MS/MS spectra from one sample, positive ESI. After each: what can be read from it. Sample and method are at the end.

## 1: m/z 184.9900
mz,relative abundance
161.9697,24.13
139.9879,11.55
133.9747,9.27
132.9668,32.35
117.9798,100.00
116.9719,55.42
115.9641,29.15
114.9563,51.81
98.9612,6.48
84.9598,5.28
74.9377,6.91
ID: Likely inorganic or metal-containing ion. (p = 0.80). RT = 1071 s

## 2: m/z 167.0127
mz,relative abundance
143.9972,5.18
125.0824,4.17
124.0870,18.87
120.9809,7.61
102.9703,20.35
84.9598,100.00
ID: Probably not a sample metabolite as such: calcium adduct ion, CaC5H7N2O2+. (p = 0.89). RT = 1072 s

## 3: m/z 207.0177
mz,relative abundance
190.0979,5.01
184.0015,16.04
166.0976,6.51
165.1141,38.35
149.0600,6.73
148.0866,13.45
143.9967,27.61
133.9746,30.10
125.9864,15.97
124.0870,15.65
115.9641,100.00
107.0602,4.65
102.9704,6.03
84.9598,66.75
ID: Likely inorganic or metal-containing ion. A better scan would help confirm this. (p = 0.78). RT = 1080 s

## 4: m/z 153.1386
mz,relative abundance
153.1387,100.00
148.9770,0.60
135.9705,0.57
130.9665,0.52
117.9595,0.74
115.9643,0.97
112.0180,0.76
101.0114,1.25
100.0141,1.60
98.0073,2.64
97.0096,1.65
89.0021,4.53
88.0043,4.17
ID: Best ion formula, uncertain: C9H17N2+. This ion alone may not settle the call. RT = 1085 s

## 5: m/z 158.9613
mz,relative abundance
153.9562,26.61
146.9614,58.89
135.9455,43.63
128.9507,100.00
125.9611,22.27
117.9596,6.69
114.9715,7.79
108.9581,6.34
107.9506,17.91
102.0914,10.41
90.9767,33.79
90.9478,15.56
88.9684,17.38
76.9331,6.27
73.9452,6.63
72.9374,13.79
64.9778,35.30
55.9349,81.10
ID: Likely inorganic or metal-containing ion. (p = 0.80). RT = 1086 s

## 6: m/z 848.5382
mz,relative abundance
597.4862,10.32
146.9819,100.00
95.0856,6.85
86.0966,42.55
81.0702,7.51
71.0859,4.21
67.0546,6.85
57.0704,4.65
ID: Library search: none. No confident formula. RT = 1090 s

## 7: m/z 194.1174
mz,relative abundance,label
194.1175,100.00,precursor
135.0441,52.29,C8H7O2+
107.0489,2.19,C7H7O+
58.0656,16.11,C3H8N+
ID: Tentatively (4-carboxyphenyl)methyl-trimethylazanium, C[N+](C)(C)Cc1ccc(C(=O)O)cc1 (C11H16NO2, [M]+). (p = 0.58). RT = 1092 s.
Possible structures for C11H16NO2 [M]+ (probability): (4-carboxyphenyl)methyl-trimethylazanium, C[N+](C)(C)Cc1ccc(C(=O)O)cc1: 0.58; (3-carboxyphenyl)methyl-trimethylazanium, C[N+](C)(C)Cc1cccc(C(=O)O)c1: 0.06; something else: 0.36

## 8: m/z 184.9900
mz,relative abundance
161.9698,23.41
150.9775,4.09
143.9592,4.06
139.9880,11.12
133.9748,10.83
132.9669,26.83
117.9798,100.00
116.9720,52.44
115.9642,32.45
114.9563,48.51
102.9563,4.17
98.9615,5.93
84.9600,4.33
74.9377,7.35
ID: Likely inorganic or metal-containing ion. (p = 0.80). RT = 1093 s

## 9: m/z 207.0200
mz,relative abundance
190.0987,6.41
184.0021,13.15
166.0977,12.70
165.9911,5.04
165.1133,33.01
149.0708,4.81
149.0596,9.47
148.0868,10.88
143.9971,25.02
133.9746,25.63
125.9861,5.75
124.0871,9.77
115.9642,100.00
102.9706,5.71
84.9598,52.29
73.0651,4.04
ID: Likely inorganic or metal-containing ion. A better scan would help confirm this. (p = 0.78). RT = 1098 s

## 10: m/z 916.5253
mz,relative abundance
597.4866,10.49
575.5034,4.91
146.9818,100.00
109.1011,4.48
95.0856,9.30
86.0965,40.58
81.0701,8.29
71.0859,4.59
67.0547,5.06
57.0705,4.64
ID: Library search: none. No confident formula. RT = 1099 s

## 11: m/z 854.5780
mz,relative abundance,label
578.5211,26.34,
577.5188,100.00,C37H69O4+
574.0082,6.20,
492.5222,5.86,
447.3475,7.46,C28H47O4+
383.4377,6.81,
374.0277,5.52,
367.1746,6.35,C19H27O7+
305.9796,31.15,
292.1594,5.70,
237.7427,5.52,
193.1264,5.60,
184.0736,28.39,C5H15NO4P+
146.9819,57.28,
141.0533,5.76,
137.1312,6.76,
135.1167,7.43,C10H15+
123.1167,8.52,C9H15+
121.1018,10.58,C9H13+
111.1164,9.45,C8H15+
109.1014,32.35,C8H13+
104.1070,10.06,
97.1012,23.74,C7H13+
95.0856,39.72,C7H11+
93.0700,9.66,C7H9+
86.0965,50.15,
85.1014,10.70,C6H13+
83.0856,22.34,C6H11+
81.0701,31.42,C6H9+
79.0547,6.22,C6H7+
71.0858,34.57,C5H11+
69.0703,29.71,C5H9+
67.0546,37.79,C5H7+
57.0704,34.06,C4H9+
55.0547,9.74,C4H7+
ID: Best ion formula, uncertain: C43H85NO13P+. A better scan would help confirm this. (p = 0.79). RT = 1102 s

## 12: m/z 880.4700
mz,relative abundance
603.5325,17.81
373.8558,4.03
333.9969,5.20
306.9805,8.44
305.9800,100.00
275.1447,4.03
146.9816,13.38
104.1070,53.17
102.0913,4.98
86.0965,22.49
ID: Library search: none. No confident formula. RT = 1102 s

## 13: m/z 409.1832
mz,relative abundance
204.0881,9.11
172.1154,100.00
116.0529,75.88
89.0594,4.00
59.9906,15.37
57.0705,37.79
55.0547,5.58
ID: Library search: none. No confident formula. RT = 1110 s

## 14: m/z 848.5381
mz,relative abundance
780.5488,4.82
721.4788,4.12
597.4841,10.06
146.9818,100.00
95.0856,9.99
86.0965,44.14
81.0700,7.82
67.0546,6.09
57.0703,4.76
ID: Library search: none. No confident formula. RT = 1112 s

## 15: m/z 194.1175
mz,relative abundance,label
194.1176,100.00,precursor
135.0441,57.67,C8H7O2+
58.0656,18.03,C3H8N+
ID: Tentatively (4-carboxyphenyl)methyl-trimethylazanium, C[N+](C)(C)Cc1ccc(C(=O)O)cc1 (C11H16NO2, [M]+). (p = 0.58). RT = 1113 s.
Possible structures for C11H16NO2 [M]+ (probability): (4-carboxyphenyl)methyl-trimethylazanium, C[N+](C)(C)Cc1ccc(C(=O)O)cc1: 0.58; (3-carboxyphenyl)methyl-trimethylazanium, C[N+](C)(C)Cc1cccc(C(=O)O)c1: 0.06; something else: 0.36

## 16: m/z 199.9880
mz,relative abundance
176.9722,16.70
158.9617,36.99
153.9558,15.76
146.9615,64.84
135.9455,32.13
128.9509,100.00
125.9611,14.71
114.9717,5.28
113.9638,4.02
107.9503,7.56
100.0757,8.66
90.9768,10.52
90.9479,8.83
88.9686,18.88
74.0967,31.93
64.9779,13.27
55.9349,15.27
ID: Likely inorganic or metal-containing ion. (p = 0.80). RT = 1113 s

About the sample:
Instrument: Q-Exactive plus
Run type: pooled QC
Study: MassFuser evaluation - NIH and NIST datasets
